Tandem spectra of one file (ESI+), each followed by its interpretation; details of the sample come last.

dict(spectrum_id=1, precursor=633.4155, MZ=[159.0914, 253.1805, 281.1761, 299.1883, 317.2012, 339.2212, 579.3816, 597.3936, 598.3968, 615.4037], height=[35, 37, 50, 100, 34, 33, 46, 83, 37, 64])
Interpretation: Ion formula C40H57O6+; adduct and structure open. This ion alone may not settle the call. Some main peaks are unassigned, so the spectrum may be mixed. Eluted at 5.6 min.

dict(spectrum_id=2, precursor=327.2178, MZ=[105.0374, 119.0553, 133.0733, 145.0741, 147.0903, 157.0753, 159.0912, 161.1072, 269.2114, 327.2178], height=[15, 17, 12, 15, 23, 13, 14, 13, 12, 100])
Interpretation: Fragments with one fitting formula: 161.1072 C10H13N2+. Eluted at 5.0 min.

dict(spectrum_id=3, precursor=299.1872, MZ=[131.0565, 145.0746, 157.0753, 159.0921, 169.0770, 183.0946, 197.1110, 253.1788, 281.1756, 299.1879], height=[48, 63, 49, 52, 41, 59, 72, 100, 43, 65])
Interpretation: Neutral losses: H2O to 281.1756. Eluted at 5.6 min.

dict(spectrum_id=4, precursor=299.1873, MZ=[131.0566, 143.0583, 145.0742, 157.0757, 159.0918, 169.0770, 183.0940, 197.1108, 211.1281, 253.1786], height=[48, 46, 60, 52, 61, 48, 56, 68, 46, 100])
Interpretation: Fragments with one fitting formula: 157.0757 C10H9N2+. Eluted at 5.7 min.

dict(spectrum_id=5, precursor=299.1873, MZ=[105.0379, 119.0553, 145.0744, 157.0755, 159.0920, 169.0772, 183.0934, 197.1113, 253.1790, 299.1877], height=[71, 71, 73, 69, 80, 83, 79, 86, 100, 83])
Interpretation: Fragments with one fitting formula: 157.0755 C10H9N2+. Eluted at 5.7 min.

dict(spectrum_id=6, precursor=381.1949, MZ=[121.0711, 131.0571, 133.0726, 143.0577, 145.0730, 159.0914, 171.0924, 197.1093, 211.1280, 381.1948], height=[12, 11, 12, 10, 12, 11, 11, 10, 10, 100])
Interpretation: Best ion formula, uncertain: C19H22FN8+. A better scan would help confirm this. Eluted at 5.3 min.

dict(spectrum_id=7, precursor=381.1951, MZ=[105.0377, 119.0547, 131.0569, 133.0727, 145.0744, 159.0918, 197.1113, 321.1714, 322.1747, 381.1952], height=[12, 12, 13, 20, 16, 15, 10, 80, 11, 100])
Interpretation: Not annotated. Eluted at 5.7 min.

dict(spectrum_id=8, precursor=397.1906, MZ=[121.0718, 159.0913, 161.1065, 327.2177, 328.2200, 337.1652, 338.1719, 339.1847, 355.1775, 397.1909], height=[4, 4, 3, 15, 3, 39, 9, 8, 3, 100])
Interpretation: Unknown. Eluted at 5.1 min.

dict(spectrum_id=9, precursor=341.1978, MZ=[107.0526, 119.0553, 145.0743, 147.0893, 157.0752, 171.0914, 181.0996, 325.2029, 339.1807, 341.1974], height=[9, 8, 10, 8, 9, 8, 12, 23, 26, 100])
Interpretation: Fragments with one fitting formula: 171.0914 C11H11N2+. Eluted at 5.0 min.

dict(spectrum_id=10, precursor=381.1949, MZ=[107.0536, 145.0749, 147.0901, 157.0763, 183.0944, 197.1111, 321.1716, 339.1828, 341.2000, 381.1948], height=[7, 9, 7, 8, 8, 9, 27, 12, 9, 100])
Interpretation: Best ion formula, uncertain: C19H22FN8+. A better scan would help confirm this. Eluted at 5.6 min.

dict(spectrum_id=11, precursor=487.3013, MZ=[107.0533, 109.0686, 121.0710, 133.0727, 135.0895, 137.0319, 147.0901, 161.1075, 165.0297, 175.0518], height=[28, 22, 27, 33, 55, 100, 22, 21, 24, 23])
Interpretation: Fragments with one fitting formula: 161.1075 C10H13N2+. Eluted at 4.9 min.

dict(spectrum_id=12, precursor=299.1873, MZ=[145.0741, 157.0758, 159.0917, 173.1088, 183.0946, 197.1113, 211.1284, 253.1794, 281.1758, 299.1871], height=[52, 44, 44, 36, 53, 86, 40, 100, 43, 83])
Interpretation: Neutral losses: H2O to 281.1758. Fragments with one fitting formula: 157.0758 C10H9N2+. Eluted at 5.5 min.

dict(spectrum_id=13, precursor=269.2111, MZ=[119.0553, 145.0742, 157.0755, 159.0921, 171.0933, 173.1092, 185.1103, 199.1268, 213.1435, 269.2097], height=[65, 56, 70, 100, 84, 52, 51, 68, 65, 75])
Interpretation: Not annotated. Eluted at 5.1 min.

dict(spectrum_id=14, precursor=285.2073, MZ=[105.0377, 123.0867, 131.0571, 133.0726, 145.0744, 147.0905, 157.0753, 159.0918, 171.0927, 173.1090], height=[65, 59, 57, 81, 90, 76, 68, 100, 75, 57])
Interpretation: Not annotated. Eluted at 5.0 min.

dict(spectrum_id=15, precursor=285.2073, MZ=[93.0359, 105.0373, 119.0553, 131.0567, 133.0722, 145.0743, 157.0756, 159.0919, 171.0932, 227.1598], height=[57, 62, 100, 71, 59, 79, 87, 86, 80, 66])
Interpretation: Fragments with one fitting formula: 157.0756 C10H9N2+. Eluted at 4.8 min.

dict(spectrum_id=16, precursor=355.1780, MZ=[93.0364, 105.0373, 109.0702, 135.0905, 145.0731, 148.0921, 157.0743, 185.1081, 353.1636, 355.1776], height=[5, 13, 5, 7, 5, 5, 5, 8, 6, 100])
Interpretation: Unknown. Eluted at 4.8 min.

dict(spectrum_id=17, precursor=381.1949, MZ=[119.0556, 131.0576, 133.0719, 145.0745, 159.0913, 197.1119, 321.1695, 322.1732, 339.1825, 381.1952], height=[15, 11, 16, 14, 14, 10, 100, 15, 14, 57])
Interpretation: Neutral losses: C2H2O to 339.1825. Eluted at 5.8 min.

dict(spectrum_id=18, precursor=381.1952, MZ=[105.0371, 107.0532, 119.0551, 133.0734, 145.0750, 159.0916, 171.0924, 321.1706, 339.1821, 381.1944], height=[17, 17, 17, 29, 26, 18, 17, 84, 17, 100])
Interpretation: Best ion formula, uncertain: C19H22FN8+. A better scan would help confirm this. Eluted at 5.7 min.

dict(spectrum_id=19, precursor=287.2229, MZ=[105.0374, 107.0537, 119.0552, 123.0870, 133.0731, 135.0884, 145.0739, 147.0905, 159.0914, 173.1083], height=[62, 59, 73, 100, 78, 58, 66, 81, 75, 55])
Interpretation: No confident match or formula. Eluted at 5.1 min.

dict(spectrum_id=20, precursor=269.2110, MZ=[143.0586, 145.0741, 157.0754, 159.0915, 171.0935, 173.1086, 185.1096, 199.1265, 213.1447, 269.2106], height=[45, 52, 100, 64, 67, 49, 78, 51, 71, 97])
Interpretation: Unknown. Eluted at 5.1 min.

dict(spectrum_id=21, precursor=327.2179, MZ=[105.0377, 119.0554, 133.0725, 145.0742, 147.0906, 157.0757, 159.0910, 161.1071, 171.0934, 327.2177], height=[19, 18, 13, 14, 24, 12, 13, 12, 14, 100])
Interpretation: Fragments with one fitting formula: 161.1071 C10H13N2+, 157.0757 C10H9N2+. Eluted at 5.0 min.

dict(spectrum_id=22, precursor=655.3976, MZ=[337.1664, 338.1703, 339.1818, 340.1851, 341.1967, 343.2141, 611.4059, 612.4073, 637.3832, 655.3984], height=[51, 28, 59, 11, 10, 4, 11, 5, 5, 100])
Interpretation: C40H56NaO6+; most likely C40H56O6 as [M+Na]+. No structure assigned. Eluted at 5.5 min.

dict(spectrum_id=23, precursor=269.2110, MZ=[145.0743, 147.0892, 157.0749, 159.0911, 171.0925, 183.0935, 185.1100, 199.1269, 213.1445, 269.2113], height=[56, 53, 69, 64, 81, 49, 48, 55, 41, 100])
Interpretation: Unknown. Eluted at 5.1 min.

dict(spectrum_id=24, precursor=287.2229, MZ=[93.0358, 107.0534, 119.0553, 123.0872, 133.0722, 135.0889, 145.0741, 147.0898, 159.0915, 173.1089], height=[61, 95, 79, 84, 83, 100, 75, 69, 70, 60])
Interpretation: No annotation. Eluted at 5.3 min.

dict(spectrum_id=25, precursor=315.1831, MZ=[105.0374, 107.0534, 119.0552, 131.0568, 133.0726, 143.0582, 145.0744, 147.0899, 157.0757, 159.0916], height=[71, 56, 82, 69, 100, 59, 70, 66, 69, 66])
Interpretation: Fragments with one fitting formula: 157.0757 C10H9N2+. Eluted at 5.4 min.

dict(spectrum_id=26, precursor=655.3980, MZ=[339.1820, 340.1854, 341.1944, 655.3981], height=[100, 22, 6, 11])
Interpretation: Ion formula C40H56NaO6+; adduct and structure open. Eluted at 5.7 min.

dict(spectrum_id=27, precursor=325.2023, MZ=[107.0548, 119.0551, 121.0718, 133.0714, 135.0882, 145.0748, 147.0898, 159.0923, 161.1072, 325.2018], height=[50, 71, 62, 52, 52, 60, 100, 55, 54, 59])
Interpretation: Fragments with one fitting formula: 161.1072 C10H13N2+. Eluted at 5.0 min.

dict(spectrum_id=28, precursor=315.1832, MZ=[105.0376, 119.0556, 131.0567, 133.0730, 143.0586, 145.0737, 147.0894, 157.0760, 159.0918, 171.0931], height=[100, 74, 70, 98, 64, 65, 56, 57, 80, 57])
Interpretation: Fragments with one fitting formula: 157.0760 C10H9N2+. Eluted at 5.5 min.

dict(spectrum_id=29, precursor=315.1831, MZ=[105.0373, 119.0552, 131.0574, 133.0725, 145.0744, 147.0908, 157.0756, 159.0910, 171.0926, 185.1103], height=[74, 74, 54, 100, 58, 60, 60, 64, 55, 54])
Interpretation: Fragments with one fitting formula: 157.0756 C10H9N2+. Eluted at 5.4 min.

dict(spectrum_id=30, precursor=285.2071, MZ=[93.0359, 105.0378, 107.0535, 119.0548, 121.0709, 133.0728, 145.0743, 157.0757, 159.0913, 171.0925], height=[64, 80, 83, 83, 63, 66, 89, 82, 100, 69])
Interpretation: Fragments with one fitting formula: 157.0757 C10H9N2+. Eluted at 5.6 min.

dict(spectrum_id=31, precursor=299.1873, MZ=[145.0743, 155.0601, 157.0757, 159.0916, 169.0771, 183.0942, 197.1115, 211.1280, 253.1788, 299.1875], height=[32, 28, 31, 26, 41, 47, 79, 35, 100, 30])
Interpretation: Fragments with one fitting formula: 157.0757 C10H9N2+. Eluted at 5.3 min.

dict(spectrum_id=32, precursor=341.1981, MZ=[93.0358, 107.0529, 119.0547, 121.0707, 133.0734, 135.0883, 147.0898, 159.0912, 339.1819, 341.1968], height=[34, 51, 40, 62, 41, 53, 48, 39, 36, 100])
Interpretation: Unassigned. Eluted at 4.8 min.

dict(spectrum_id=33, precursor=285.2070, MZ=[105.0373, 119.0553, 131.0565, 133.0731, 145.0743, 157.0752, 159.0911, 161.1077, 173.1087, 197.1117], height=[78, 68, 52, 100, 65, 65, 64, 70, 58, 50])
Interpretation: Fragments with one fitting formula: 161.1077 C10H13N2+. Eluted at 4.9 min.

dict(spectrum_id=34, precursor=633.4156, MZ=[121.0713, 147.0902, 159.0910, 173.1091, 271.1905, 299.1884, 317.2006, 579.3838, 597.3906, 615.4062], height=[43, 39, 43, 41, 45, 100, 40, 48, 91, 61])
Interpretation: Ion formula C40H57O6+; adduct and structure open. This ion alone may not settle the call. Some main peaks are unassigned, so the spectrum may be mixed. Eluted at 5.7 min.

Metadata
Source: Sarcophyton glaucum
Instrument: maXis
Material: soft coral crude extract
Method: C18 reverse phase, ESI positive, maXis
Strain: S. glaucum clade F
Extract: dichloromethane-methanol (1:1)
Latitude and longitude as deposited: 7.70 N, 134.56 E
Study: Sarcophyton coral samples from Palau
Accession: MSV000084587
